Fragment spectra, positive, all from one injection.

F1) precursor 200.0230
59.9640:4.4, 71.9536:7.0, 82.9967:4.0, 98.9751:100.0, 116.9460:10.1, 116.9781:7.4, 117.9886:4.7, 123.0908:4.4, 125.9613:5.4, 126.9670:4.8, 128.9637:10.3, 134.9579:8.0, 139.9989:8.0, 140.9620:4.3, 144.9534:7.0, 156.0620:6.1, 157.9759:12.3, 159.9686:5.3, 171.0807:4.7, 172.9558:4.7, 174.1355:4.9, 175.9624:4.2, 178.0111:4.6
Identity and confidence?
Reads as inorganic or metal-containing ion. Estimated probability 0.65. Retention time: 0.7 min.

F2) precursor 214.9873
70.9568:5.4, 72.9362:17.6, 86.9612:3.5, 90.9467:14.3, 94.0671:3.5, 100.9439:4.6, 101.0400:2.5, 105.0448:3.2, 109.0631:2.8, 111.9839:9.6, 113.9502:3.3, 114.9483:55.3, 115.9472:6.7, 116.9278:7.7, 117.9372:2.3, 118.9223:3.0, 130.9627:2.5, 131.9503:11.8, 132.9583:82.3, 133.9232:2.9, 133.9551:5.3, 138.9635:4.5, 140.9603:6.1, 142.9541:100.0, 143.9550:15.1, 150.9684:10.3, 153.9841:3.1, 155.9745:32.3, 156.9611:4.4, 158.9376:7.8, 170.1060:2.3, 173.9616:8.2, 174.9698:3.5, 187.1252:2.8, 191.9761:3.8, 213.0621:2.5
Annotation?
Reads as inorganic or metal-containing ion. Estimated probability 0.80. Retention time: 0.7 min.

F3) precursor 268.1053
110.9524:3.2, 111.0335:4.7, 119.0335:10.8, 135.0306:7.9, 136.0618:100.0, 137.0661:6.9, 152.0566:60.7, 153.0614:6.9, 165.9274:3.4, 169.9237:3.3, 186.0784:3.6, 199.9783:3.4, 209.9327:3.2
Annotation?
[M+H]+ of C10H13N5O4; probably Adenosine, Nc1ncnc2c1ncn2C1OC(CO)C(O)C1O or a near isomer. Estimated probability 0.81. Retention time: 0.8 min.
Candidates for C10H13N5O4 [M+H]+, with the chance of each: Adenosine, Nc1ncnc2c1ncn2C1OC(CO)C(O)C1O, p=0.40; other, p=0.60
Assigned peaks: 119.0335 C4H7O4+; 135.0306 C5H3N4O+; 136.0618 C5H6N5+; 152.0566 C5H6N5O+

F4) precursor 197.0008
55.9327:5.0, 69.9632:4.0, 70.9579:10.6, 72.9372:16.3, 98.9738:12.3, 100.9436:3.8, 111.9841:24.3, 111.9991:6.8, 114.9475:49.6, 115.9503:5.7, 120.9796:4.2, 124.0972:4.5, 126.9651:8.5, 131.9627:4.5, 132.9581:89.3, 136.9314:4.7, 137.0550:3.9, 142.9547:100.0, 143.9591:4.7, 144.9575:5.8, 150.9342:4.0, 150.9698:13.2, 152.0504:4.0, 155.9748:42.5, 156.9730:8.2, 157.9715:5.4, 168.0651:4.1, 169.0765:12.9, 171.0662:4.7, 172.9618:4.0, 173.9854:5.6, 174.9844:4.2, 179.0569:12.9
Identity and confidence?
Reads as inorganic or metal-containing ion. Estimated probability 0.80. Retention time: 0.9 min.

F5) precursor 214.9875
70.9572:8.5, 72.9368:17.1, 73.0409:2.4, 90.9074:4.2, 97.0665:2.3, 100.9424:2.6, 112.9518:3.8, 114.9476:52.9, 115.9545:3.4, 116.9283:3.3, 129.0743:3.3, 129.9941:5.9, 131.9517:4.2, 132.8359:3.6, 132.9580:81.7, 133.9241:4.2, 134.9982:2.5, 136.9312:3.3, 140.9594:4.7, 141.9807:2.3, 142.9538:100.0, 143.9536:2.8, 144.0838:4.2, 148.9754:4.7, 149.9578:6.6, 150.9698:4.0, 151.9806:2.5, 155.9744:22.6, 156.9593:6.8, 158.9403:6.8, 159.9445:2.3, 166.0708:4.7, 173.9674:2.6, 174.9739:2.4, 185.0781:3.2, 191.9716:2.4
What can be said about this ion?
Reads as inorganic or metal-containing ion. Estimated probability 0.80. Retention time: 1.3 min.

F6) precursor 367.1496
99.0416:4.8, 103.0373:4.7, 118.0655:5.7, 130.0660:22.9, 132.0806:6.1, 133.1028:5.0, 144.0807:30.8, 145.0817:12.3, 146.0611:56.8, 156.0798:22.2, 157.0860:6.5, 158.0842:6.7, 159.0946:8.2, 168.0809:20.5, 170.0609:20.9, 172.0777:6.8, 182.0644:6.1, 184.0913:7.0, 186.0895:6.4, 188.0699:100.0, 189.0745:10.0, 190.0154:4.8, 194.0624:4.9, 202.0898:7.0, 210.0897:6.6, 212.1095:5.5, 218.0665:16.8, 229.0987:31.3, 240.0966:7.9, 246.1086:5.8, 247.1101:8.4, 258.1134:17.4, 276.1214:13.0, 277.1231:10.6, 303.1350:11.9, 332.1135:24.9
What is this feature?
C17H23N2O7+; most likely C17H22N2O7 as [M+H]+. No structure assigned. This scan alone may not settle the call. Estimated probability 0.75. Retention time: 1.3 min.
Candidates for C17H22N2O7 [M+H]+, with the chance of each: 1-beta-D-Glucopyranosyl-L-tryptophan, NC(Cc1cn(C2OC(CO)C(O)C(O)C2O)c2ccccc12)C(=O)O, p=0.40; N-(1-Deoxy-1-fructosyl)tryptophan, O=C(O)C(Cc1c[nH]c2ccccc12)NCC1(O)OC(CO)C(O)C1O, p=0.03; other, p=0.57
Assigned peaks: 118.0655 C8H8N+; 132.0806 C9H10N+; 144.0807 C10H10N+; 156.0798 C11H10N+; 168.0809 C12H10N+; 188.0699 C11H10NO2+; 210.0897 C14H12NO+; 218.0665 C8H12NO6+; 276.1214 C15H18NO4+ (loss of C2H5NO3); 332.1135 C17H18NO6+ (loss of H2O + NH3)

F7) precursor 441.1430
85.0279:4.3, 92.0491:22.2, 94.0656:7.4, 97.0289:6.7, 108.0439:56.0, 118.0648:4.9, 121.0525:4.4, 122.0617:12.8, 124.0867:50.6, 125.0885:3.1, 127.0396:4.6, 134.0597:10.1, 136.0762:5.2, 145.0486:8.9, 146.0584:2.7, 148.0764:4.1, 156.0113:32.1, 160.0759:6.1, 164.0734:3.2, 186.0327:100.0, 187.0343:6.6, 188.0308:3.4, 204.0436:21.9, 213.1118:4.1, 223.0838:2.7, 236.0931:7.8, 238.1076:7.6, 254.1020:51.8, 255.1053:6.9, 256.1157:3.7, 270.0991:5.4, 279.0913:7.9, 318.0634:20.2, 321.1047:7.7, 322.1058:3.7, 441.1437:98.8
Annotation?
[M+H]+ of C18H24N4O7S, probably Cc1cc(C)nc(NS(=O)(=O)c2ccc(NC3OC(CO)C(O)C(O)C3O)cc2)n1. Estimated probability 0.77. Retention time: 2.1 min.
Candidates for C18H24N4O7S [M+H]+, with the chance of each: Cc1cc(C)nc(NS(=O)(=O)c2ccc(NC3OC(CO)C(O)C(O)C3O)cc2)n1, p=0.77; other, p=0.23
Assigned peaks: 85.0279 C4H5O2+; 92.0491 C6H6N+; 94.0656 C6H8N+; 97.0289 C5H5O2+; 108.0439 C6H6NO+; 118.0648 C8H8N+; 124.0867 C6H10N3+ (*Nc1nc(C)cc(C)n1); 127.0396 C6H7O3+; 134.0597 C8H8NO+; 136.0762 C8H10NO+; 145.0486 C6H9O4+; 156.0113 C6H6NO2S+; 160.0759 C10H10NO+; 238.1076 C12H16NO4+; 254.1020 C12H16NO5+ (*c1ccc(NC2OC(CO)C(O)C(O)C2O)cc1); 270.0991 C9H20NO6S+; 279.0913 C12H15N4O2S+ (*Nc1ccc(S(=O)(=O)Nc2nc(C)cc(C)n2)cc1); 318.0634 C12H16NO7S+ (*S(=O)(=O)c1ccc(NC2OC(CO)C(O)C(O)C2O)cc1); 441.1437 C18H25N4O7S+ (precursor)

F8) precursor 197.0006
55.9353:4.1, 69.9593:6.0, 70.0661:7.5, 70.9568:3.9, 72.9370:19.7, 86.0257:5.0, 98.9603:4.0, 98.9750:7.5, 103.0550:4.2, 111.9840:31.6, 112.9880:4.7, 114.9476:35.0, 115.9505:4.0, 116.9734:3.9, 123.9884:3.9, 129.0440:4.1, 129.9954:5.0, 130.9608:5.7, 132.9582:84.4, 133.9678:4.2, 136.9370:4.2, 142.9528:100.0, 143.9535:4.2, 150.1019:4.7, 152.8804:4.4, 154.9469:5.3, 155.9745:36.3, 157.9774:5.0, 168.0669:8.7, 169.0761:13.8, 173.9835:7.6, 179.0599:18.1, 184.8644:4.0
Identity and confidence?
Reads as inorganic or metal-containing ion. Estimated probability 0.80. Retention time: 2.2 min.

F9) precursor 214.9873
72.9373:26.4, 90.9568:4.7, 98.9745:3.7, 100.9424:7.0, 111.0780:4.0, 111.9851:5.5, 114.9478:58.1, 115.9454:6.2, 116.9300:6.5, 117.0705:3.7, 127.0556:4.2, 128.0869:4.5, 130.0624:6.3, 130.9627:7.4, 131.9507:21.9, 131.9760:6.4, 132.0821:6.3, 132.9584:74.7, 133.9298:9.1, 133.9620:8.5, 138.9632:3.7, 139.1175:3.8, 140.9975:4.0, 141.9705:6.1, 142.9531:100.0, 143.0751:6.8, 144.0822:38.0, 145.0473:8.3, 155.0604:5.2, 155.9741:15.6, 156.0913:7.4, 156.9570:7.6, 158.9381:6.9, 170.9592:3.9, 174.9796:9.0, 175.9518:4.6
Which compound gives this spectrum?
Reads as inorganic or metal-containing ion. Estimated probability 0.80. Retention time: 2.2 min.

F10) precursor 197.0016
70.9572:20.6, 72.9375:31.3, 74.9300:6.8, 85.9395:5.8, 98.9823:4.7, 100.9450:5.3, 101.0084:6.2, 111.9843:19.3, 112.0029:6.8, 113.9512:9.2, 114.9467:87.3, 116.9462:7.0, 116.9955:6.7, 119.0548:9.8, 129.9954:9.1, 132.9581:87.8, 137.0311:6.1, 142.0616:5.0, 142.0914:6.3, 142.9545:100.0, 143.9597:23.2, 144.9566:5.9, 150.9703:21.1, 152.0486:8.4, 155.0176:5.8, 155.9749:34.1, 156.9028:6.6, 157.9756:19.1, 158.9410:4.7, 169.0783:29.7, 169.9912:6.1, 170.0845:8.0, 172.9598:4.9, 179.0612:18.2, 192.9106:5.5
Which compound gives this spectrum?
Reads as inorganic or metal-containing ion. Estimated probability 0.80. Retention time: 2.8 min.

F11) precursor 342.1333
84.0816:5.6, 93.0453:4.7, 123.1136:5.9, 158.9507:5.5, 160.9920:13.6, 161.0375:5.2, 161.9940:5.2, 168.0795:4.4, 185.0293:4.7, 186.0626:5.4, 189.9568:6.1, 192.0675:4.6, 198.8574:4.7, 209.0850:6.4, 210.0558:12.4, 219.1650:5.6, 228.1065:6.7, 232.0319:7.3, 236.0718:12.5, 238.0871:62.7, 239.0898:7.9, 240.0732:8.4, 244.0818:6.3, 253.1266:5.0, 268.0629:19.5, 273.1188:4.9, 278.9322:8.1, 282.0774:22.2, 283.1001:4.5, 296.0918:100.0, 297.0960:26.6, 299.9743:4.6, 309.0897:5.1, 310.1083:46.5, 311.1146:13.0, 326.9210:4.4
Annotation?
Tentative composition C19H20NO5+. This scan alone may not settle the call. Retention time: 3.4 min.

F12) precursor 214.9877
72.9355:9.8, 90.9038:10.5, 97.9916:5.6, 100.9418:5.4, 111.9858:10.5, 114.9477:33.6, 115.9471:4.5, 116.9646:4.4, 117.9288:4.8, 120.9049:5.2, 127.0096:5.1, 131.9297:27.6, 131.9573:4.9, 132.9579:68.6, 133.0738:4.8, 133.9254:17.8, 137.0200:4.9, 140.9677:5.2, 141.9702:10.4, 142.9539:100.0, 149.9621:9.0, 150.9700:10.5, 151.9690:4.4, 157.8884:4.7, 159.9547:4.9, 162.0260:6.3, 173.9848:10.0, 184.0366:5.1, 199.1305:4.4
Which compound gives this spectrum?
Reads as inorganic or metal-containing ion. Estimated probability 0.80. Retention time: 3.6 min.

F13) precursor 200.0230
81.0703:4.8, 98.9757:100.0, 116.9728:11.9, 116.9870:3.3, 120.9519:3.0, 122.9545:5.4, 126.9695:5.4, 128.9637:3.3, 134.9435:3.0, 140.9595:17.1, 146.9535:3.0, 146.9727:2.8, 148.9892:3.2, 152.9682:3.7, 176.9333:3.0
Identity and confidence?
Reads as inorganic or metal-containing ion. Estimated probability 0.80. Retention time: 3.8 min.

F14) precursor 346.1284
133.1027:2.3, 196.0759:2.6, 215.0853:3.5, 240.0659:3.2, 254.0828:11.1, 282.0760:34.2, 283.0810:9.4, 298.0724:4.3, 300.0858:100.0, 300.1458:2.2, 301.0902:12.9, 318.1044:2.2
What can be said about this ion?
C18H20NO6+; most likely C18H19NO6 as [M+H]+. No structure assigned. Estimated probability 0.83. Retention time: 3.9 min.
Assigned peaks: 282.0760 C16H12NO4+ (loss of C2H8O2); 300.0858 C16H14NO5+ (loss of C2H6O)

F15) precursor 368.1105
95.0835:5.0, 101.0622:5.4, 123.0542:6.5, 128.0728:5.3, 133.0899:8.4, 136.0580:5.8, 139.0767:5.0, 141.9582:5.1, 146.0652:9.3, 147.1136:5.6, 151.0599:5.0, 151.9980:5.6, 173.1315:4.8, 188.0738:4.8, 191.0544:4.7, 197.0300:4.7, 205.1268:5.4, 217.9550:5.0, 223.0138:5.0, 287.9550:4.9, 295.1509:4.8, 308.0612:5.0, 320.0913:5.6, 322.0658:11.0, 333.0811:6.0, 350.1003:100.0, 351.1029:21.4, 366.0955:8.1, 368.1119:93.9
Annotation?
Tentative composition C18H19NNaO6+. This scan alone may not settle the call. Estimated probability 0.79. Retention time: 3.9 min.
Assigned peaks: 151.0599 C5H11O5+; 173.1315 C13H17+; 191.0544 C7H11O6+; 350.1003 C18H17NNaO5+ (loss of H2O); 368.1119 C18H19NNaO6+ (precursor)

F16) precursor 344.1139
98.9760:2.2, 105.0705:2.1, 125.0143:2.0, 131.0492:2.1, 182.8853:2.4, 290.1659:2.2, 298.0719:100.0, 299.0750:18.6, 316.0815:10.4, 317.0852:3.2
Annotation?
C18H18NO6+; most likely C18H17NO6 as [M+H]+. No structure assigned. Estimated probability 0.84. Retention time: 4.1 min.
Assigned peaks: 298.0719 C16H12NO5+ (loss of C2H6O); 316.0815 C16H14NO6+ (loss of C2H4)

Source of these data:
MS platform: impact
Study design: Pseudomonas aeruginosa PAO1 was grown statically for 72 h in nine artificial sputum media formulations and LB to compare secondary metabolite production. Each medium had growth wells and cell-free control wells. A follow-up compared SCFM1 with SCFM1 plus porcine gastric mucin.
Sample metadata: setting: static 24-well plate, 37 C; run type: medium control; time: 72 h; medium: Winstanley artificial sputum medium
Title: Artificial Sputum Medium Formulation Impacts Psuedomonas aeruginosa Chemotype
